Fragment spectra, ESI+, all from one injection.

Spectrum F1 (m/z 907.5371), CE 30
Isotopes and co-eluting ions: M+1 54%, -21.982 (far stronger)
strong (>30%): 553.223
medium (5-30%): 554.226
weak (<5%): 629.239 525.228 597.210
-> Best ion formula, uncertain: C55H72N4NaO6+. It comes off at 7.5 min.
Possible structures for C55H72N4O6 [M+Na]+ (probability): Pheophytin-b, C=Cc1c(C)c2cc3nc(c4c5[nH]c(cc6nc(cc1[nH]2)C(C=O)=C6CC)c(C)c5C(=O)C4C(=O)OC)C(CCC(=O)OCC=C(C)CCCC(C)CCCC(C)CCCC(C)C)C3C 0.13; not listed 0.87
Annotated peaks: 553.223 = C33H30N4NaO3+; 629.239 = C35H34N4NaO6+

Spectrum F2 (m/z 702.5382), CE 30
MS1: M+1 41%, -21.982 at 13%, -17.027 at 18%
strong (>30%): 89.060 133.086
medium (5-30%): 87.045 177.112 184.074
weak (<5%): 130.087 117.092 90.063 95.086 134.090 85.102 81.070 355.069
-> Best ion formula, uncertain: C35H76NO12+. It comes off at 7.5 min.
Possible structures for C35H72O12 [M+NH4]+ (probability): CCCCCCCCCCCCCOCCOCCOCCOCCOCCOCCOCCOCCOCCOCCOCCO 0.41; not listed 0.59
Annotated peaks: 87.045 = C4H7O2+; 89.060 = C4H9O2+; 117.092 = C6H13O2+; 133.086 = C6H13O3+; 177.112 = C8H17O4+

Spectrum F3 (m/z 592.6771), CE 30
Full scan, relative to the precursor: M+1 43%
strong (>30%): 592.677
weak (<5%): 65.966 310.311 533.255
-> Reads as siloxane background ion. This scan alone may not settle the call. It comes off at 7.4 min.

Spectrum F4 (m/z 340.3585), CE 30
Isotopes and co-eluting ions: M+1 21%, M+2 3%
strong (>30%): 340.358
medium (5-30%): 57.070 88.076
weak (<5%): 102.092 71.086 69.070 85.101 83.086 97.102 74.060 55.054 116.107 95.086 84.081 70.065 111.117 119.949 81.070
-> [M+H]+ of C22H45NO; a weak lead is Docosanamide, CCCCCCCCCCCCCCCCCCCCCC(N)=O or something close to it. Likely class: Fatty Acyls. It comes off at 7.5 min.
Possible structures for C22H45NO [M+H]+ (probability): Docosanamide, CCCCCCCCCCCCCCCCCCCCCC(N)=O 0.64; not listed 0.36
Annotated peaks: 55.054 = C4H7+; 57.070 = C4H9+; 69.070 = C5H9+; 70.065 = C4H8N+; 71.086 = C5H11+; 74.060 = C3H8NO+; 81.070 = C6H9+; 83.086 = C6H11+; 84.081 = C5H10N+; 85.101 = C6H13+; 88.076 = C4H10NO+; 95.086 = C7H11+; 97.102 = C7H13+; 102.092 = C5H12NO+; 111.117 = C8H15+; 116.107 = C6H14NO+; 340.358 = precursor

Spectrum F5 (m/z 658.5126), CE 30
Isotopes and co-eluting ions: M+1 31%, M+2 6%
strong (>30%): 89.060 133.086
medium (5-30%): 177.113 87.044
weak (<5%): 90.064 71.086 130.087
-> Ion C33H72NO11+, likely [M+NH4]+ of C33H68O11; structure open. Likely class: Organooxygen compounds. It comes off at 7.5 min.
Possible structures for C33H68O11 [M+NH4]+ (probability): C13-Alcohol-10-ethoxylate, CCCCCCCCCCCCCOCCOCCOCCOCCOCCOCCOCCOCCOCCOCCO 0.23; CCCCCCCCCCCC(C)OCCOCCOCCOCCOCCOCCOCCOCCOCCOCCO 0.20; CC(C)CCCCCCCCCCOCCOCCOCCOCCOCCOCCOCCOCCOCCOCCO 0.05; not listed 0.52
Annotated peaks: 87.044 = C4H7O2+; 89.060 = C4H9O2+; 133.086 = C6H13O3+; 177.113 = C8H17O4+

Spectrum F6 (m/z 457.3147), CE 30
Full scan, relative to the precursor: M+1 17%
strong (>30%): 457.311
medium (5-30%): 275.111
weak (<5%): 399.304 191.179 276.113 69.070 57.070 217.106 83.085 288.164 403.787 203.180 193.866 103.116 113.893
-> By mass alone: 69.070 C5H9+, 57.070 C4H9+. No confident formula. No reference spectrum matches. It comes off at 7.4 min.

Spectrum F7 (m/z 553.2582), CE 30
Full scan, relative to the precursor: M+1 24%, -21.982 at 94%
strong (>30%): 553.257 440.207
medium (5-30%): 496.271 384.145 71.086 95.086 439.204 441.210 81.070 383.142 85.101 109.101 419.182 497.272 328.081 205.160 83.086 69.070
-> By mass alone: 109.101 C8H13+, 95.086 C7H11+, 85.101 C6H13+, 83.086 C6H11+, 81.070 C6H9+, 71.086 C5H11+, 69.070 C5H9+. No confident formula. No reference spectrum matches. It comes off at 7.5 min.

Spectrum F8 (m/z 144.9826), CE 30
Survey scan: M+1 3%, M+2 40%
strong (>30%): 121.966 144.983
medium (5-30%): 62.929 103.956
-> Reads as inorganic or metal-containing ion. It comes off at 7.5 min.

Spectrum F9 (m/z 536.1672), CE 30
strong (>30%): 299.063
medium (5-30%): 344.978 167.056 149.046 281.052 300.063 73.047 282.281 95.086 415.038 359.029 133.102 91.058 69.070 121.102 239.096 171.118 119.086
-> By mass alone: 171.118 C13H15+, 133.102 C10H13+, 121.102 C9H13+, 119.086 C9H11+, 95.086 C7H11+, 69.070 C5H9+. No confident formula. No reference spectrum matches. The spectrum may be mixed. It comes off at 7.5 min.

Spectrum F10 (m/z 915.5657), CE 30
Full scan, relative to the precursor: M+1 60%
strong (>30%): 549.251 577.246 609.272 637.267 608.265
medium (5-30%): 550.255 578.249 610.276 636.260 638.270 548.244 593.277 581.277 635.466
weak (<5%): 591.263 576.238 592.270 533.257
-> Best ion formula, uncertain: C56H75N4O7+. It comes off at 7.5 min.
Annotated peaks: 548.244 = C35H34NO5+; 549.251 = C33H33N4O4+; 577.246 = C34H33N4O5+; 581.277 = C34H37N4O5+; 593.277 = C35H37N4O5+; 609.272 = C35H37N4O6+; 635.466 = C36H63N2O7+; 636.260 = C36H36N4O7+•; 637.267 = C36H37N4O7+

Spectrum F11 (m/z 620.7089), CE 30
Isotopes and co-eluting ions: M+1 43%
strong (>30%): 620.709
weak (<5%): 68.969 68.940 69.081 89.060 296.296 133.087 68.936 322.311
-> Reads as inorganic or metal-containing ion. It comes off at 7.5 min.

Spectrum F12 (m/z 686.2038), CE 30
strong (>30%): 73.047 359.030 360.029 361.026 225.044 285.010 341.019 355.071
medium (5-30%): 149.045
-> Reads as siloxane background ion. The spectrum may be mixed. It comes off at 7.5 min.

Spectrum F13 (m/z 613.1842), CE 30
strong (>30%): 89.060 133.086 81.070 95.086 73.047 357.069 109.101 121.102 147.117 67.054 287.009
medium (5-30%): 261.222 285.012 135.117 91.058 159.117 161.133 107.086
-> By mass alone: 161.133 C12H17+, 159.117 C12H15+, 147.117 C11H15+, 135.117 C10H15+, 133.086 C6H13O3+, 121.102 C9H13+, 109.101 C8H13+, 107.086 C8H11+, 95.086 C7H11+, 89.060 C4H9O2+, 81.070 C6H9+, 67.054 C5H7+. Commonly read as 133.086 (polyethylene glycol unit), 89.060 (polyethylene glycol unit), though other structures fit. No confident formula. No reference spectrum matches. The spectrum may be mixed. It comes off at 7.5 min.

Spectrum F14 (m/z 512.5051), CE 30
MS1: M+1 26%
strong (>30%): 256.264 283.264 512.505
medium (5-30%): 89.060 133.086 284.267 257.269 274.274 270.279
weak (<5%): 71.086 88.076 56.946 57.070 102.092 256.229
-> Composition C32H66NO3+; not identified further. This scan alone may not settle the call. It comes off at 7.4 min.
Annotated peaks: 256.264 = C16H34NO+; 274.274 = C16H36NO2+; 283.264 = C18H35O2+; 512.505 = precursor

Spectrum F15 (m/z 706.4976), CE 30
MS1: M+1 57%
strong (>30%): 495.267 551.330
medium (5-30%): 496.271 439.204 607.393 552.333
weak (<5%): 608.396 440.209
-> Ranked ion formulas (unconfirmed): C44H69NO4P+, score 0.28. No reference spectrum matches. It comes off at 7.5 min.

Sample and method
Species: Acinetobacter johnsonii
Acquired on: Thermo Orbitrap Exploris 120
Treatment: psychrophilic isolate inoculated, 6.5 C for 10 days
Material: sterilized milk culture
Group: psychrophile
Method: positive ion mode
Strain: isolate F22
Sample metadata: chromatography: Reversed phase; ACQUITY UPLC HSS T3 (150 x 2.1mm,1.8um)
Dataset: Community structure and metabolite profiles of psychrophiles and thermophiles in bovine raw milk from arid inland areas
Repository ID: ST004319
